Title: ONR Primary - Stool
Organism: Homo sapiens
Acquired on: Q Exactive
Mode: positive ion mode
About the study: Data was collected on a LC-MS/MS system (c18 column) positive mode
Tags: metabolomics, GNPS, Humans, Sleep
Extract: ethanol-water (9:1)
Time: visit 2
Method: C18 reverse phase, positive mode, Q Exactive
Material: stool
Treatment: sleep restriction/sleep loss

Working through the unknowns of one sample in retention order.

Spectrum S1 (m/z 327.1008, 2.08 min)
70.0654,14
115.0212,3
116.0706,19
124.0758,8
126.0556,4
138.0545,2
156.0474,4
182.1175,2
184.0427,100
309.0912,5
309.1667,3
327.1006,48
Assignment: Best ion formula, uncertain: C14H19N2O5S+. Estimated probability 0.51.
Peak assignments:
  70.0654 = C4H8N+
  116.0706 = C5H10NO2+
  124.0758 = C7H10NO+
  126.0556 = C6H8NO2+
  184.0427 = C8H10NO2S+
  309.0912 = C14H17N2O4S+
  327.1006 = C14H19N2O5S+ (precursor)

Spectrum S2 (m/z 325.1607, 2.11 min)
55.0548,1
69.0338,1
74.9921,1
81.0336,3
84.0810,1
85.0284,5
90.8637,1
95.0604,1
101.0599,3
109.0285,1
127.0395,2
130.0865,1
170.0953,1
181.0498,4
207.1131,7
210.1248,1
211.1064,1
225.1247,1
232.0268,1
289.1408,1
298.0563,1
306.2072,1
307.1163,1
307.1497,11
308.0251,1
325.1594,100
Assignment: Losses from the precursor: H2O to 307.1497. By mass alone: 130.0865 C6H12NO2+, 127.0395 C6H7O3+, 109.0285 C6H5O2+, 101.0599 C5H9O2+, 95.0604 C5H7N2+, 85.0284 C4H5O2+, 84.0810 C5H10N+, 81.0336 C5H5O+, 69.0338 C4H5O+, 55.0548 C4H7+. Candidate ion formulas, none certain: C12H25N2O8+ (67% of fragment height). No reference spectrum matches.

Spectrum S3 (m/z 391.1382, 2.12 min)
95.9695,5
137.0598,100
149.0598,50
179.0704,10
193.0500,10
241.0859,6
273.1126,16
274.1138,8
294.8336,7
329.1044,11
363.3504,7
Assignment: Best ion formula, uncertain: C20H23O8+. Estimated probability 0.68.
Peak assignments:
  137.0598 = C8H9O2+
  149.0598 = C9H9O2+
  179.0704 = C10H11O3+
  193.0500 = C10H9O4+
  241.0859 = C15H13O3+
  273.1126 = C16H17O4+
